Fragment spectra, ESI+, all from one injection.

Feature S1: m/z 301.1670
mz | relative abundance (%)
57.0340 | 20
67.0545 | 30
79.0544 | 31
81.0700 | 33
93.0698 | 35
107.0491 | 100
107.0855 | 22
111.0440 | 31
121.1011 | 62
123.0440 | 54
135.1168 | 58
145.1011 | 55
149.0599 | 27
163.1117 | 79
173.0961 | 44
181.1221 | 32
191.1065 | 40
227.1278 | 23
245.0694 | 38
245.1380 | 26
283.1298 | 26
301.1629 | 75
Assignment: Fragments with one fitting formula: 145.1011 C11H13+, 135.1168 C10H15+, 107.0855 C8H11+, 93.0698 C7H9+, 81.0700 C6H9+, 79.0544 C6H7+, 67.0545 C5H7+, 57.0340 C3H5O+. RT 2.7 min.

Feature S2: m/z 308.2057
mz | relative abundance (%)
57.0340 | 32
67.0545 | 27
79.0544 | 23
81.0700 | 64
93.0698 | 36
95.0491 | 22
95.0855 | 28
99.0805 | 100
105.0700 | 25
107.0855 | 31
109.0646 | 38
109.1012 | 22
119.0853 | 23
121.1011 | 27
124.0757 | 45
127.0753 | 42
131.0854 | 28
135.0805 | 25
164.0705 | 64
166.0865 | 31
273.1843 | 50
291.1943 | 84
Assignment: Fragments with one fitting formula: 131.0854 C10H11+, 119.0853 C9H11+, 109.1012 C8H13+, 107.0855 C8H11+, 105.0700 C8H9+, 95.0855 C7H11+, 93.0698 C7H9+, 81.0700 C6H9+, 79.0544 C6H7+, 67.0545 C5H7+, 57.0340 C3H5O+. RT 2.7 min.

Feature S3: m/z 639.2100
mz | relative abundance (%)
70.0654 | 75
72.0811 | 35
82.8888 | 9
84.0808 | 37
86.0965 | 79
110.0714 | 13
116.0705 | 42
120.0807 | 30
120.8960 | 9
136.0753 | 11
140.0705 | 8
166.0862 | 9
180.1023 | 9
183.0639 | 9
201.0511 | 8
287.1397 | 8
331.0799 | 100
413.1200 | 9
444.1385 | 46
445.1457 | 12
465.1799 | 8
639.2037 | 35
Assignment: Fragments with one fitting formula: 120.0807 C8H10N+, 116.0705 C5H10NO2+, 86.0965 C5H12N+, 84.0808 C5H10N+, 72.0811 C4H10N+, 70.0654 C4H8N+. Possible markers: 120.0807 (phenylalanine immonium), 86.0965 (leucine or isoleucine immonium), 84.0808 (lysine or pipecolate immonium). RT 2.8 min.

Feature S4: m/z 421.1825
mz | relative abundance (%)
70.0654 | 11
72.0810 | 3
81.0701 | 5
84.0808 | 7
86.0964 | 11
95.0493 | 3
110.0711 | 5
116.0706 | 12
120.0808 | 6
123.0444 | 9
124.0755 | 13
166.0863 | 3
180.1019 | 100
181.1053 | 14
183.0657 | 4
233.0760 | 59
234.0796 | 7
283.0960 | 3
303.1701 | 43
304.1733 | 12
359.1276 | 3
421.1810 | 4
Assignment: Fragments with one fitting formula: 123.0444 C7H7O2+, 120.0808 C8H10N+, 116.0706 C5H10NO2+, 86.0964 C5H12N+, 84.0808 C5H10N+, 70.0654 C4H8N+. RT 2.8 min.

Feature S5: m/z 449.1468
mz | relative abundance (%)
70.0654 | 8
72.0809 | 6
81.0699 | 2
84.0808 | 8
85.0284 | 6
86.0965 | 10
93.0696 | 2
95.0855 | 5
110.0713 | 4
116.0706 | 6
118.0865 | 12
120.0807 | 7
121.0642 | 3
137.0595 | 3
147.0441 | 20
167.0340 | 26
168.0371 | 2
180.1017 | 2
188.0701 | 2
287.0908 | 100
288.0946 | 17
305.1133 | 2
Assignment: Tentative formulas, best first: C21H26N2O7P+ 0.11. Fragments with one fitting formula: 120.0807 C8H10N+, 118.0865 C5H12NO2+, 116.0706 C5H10NO2+, 95.0855 C7H11+, 86.0965 C5H12N+, 85.0284 C4H5O2+, 84.0808 C5H10N+, 72.0809 C4H10N+, 70.0654 C4H8N+. RT 2.9 min.

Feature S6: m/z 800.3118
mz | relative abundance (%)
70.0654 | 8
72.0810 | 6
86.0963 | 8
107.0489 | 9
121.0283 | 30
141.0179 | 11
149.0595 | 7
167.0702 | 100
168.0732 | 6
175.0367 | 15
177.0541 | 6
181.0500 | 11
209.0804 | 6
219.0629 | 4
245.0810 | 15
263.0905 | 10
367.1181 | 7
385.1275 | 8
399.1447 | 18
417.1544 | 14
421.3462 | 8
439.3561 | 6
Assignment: C40H50NO16+; most likely C40H46O16 as [M+NH4]+. No structure assigned. (p = 0.89). RT 3.5 min.
Possible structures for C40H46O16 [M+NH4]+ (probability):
15% G b S r S acetate, COc1cc(C(OC(C)=O)C(COC(C)=O)Oc2c(OC)cc(C3OCC4C(c5cc(OC)c(OC(C)=O)c(OC)c5)OCC34)cc2OC)ccc1OC(C)=O
3% COc1cc(C2OCC3C(c4cc(OC)c(OC(COC(C)=O)C(OC(C)=O)c5cc(OC)c(OC(C)=O)c(OC)c5)c(OC)c4)OCC23)ccc1OC(C)=O (in silico)
82% other
Peak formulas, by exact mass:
421.3462 C30H45O+
417.1544 C22H25O8+
399.1447 C22H23O7+
385.1275 C21H21O7+
367.1181 C21H19O6+
263.0905 C14H15O5+
245.0810 C14H13O4+
209.0804 C11H13O4+
181.0500 C9H9O4+
177.0541 C10H9O3+
167.0702 C9H11O3+
149.0595 C9H9O2+
141.0179 C6H5O4+
121.0283 C7H5O2+
107.0489 C7H7O+

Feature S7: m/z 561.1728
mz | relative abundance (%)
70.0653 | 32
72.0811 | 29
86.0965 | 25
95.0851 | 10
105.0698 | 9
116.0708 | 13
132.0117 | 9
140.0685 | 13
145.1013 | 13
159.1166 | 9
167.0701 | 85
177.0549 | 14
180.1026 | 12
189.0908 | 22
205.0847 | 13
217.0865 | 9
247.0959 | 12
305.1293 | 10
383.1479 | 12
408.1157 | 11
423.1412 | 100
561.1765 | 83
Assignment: Fragments with one fitting formula: 159.1166 C12H15+, 145.1013 C11H13+, 116.0708 C5H10NO2+, 105.0698 C8H9+, 95.0851 C7H11+, 86.0965 C5H12N+, 72.0811 C4H10N+, 70.0653 C4H8N+. Possible markers: 70.0653 (proline immonium). RT 3.5 min.

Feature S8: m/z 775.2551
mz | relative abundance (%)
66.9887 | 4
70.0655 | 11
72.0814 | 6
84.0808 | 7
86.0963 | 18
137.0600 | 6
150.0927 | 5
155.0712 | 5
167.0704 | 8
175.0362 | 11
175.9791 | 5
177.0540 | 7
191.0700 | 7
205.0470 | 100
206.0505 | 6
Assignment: Fragments with one fitting formula: 86.0963 C5H12N+, 84.0808 C5H10N+, 72.0814 C4H10N+, 70.0655 C4H8N+. Possible markers: 86.0963 (leucine or isoleucine immonium). RT 3.5 min.

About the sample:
Species: Mus musculus
Mass spectrometer: Q Exactive
Preparation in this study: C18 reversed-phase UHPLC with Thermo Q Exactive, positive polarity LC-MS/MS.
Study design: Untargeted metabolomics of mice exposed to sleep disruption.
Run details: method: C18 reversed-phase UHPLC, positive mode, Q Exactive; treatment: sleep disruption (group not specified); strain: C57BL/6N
Data set: ONR MouseStudy
Tags: Sleep disruption
